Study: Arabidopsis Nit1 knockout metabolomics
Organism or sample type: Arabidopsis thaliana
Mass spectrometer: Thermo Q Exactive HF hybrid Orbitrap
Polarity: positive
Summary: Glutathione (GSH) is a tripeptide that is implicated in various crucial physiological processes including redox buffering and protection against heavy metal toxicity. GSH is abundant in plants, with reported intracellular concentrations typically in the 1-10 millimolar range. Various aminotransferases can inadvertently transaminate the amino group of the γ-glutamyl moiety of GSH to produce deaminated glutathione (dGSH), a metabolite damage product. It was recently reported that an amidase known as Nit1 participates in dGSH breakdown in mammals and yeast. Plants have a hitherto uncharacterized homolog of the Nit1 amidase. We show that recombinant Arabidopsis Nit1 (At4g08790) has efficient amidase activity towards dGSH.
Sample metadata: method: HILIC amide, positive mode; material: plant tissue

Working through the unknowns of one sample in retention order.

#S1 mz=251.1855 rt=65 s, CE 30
59.0495:100[C3H7O+] 117.0912:17[C6H13O2+] 57.0339:6[C3H5O+] 251.1853:3[C12H27O5+ precursor] 175.1327:2 99.0806:1
Call: [M+H]+ of C12H26O5; best candidate, uncertain: Tetrapropylene glycol, CC(O)COC(C)COC(C)COC(C)CO. Class: Organooxygen compounds. Estimated probability 0.54.
Candidates for C12H26O5 [M+H]+, with the chance of each: Tetrapropylene glycol, CC(O)COC(C)COC(C)COC(C)CO 0.54 | CC(O)COCC(C)OC(C)COCC(C)O 0.07 | 1-[2-[2-(2-hydroxypropoxy)propoxy]propoxy]propan-2-ol, CC(O)COCC(C)OCC(C)OCC(C)O 0.06 | 3-[3-[3-(3-hydroxypropoxy)propoxy]propoxy]propan-1-ol, OCCCOCCCOCCCOCCCO 0.04 | something else 0.29

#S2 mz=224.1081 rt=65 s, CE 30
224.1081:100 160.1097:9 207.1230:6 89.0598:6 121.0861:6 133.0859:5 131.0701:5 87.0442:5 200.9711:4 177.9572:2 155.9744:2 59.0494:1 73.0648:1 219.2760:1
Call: [M+Na]+ of C10H19NOS; best candidate, uncertain: 9-methanesulfinylnonanenitrile, C[S+]([O-])CCCCCCCCC#N.

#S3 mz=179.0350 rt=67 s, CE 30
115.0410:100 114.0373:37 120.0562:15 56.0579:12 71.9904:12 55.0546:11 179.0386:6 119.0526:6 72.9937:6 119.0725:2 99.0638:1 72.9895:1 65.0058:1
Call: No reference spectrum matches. No formula scored well. The spectrum may be mixed.

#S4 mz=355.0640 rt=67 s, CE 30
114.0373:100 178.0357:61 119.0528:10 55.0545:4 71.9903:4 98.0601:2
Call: Possibly a dimer of the ion at 178.0357. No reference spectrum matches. Candidate ion formulas, none certain: C11H19N2O7S2+ (100% of fragment height).

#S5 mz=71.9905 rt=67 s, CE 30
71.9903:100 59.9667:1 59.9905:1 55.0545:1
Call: The ion is C2H2NS+. May be an in-source fragment.

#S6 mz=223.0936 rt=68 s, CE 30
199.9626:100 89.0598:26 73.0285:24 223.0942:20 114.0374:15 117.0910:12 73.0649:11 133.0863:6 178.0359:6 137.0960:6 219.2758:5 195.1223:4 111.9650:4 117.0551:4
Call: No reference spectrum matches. No formula scored well. Small ions: 137.0960 C9H13O+, 133.0863 C6H13O3+, 117.0910 C6H13O2+, 89.0598 C4H9O2+, 73.0649 C4H9O+, 73.0285 C3H5O2+.

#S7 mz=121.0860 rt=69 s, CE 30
59.0495:100[C3H7O+ (C2H6O2 lost)] 89.0596:4[C4H9O2+ (CH4O lost)] 102.7550:3 72.7211:3 105.6223:3 76.1730:3 65.7328:2
Call: C5H13O3+; most likely C5H12O3 as [M+H]+. No structure assigned. Class: Organooxygen compounds. Estimated probability 0.99.
Candidates for C5H12O3 [M+H]+, with the chance of each: 2-(2-Methoxyethoxy)ethanol, COCCOCCO 0.46 | something else 0.54

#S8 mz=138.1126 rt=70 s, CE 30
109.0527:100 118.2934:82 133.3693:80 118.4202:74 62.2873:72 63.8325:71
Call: The ion is C5H16NO3+. Another ion of the same compound would help confirm this.

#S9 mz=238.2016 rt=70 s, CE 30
59.0495:100[C3H7O+] 174.0043:53 117.0918:24[C6H13O2+] 220.0008:17 193.1435:16[C9H21O4+ (C2H7N lost)] 60.0526:13
Call: C11H28NO4+; most likely C11H24O4 as [M+NH4]+. No structure assigned. Class: Organooxygen compounds. This scan alone may not settle the call. Estimated probability 0.88.

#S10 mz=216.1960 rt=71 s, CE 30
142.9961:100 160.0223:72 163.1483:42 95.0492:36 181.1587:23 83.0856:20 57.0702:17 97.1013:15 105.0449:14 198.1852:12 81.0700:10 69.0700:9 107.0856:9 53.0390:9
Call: Best ion formula, uncertain: C12H26NO2+. The spectrum may be mixed.

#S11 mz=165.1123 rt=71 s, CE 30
59.0495:100[C3H7O+] 103.0755:44[C5H11O2+ (*CCOCCOC)] 89.0598:23[C4H9O2+ (C3H8O2 lost)] 119.0860:5 147.0801:4 165.1137:3[C7H17O4+ precursor] 137.0958:3 148.0865:2 77.0597:1 83.0601:1 133.0860:1
Call: Likely Triethylene glycol monomethyl ether, COCCOCCOCCO (C7H16O4, [M+H]+). Class: Organooxygen compounds. Estimated probability 0.75.
Candidates for C7H16O4 [M+H]+, with the chance of each: Triethylene glycol monomethyl ether, COCCOCCOCCO 0.75 | something else 0.25

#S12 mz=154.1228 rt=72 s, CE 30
154.1227:100[C9H16NO+ precursor] 95.0855:1[C7H11+ (C2H5NO lost)] 126.0908:1[C7H12NO+ (C2H4 lost)] 112.0755:1[C6H10NO+ (C3H6 lost)]
Call: C9H16NO+; most likely C9H15NO as [M+H]+. No structure assigned. Estimated probability 0.85.

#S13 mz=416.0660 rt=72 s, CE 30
352.0673:100[C16H18NO4S2+ (CH4OS lost)] 298.0206:3 251.0375:2 416.0658:2[C17H22NO5S3+ precursor] 310.0204:2 337.0438:1 114.0373:1 239.0372:1 88.0125:1
Call: C17H22NO5S3+; most likely C17H21NO5S3 as [M+H]+. No structure assigned. Class: Benzene and substituted derivatives. Estimated probability 0.84.

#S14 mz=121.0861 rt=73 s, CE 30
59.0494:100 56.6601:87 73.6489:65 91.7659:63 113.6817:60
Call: The ion is C5H13O3+. This scan alone may not settle the call.

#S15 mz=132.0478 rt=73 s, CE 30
61.0109:100[C2H5S+ (C3H5NO lost)] 68.0497:10[C4H6N+ (CH4OS lost)] 86.1272:1 84.3332:1 86.4058:1 54.4350:1
Call: The ion is C5H10NOS+. May be an in-source fragment. Estimated probability 1.00.
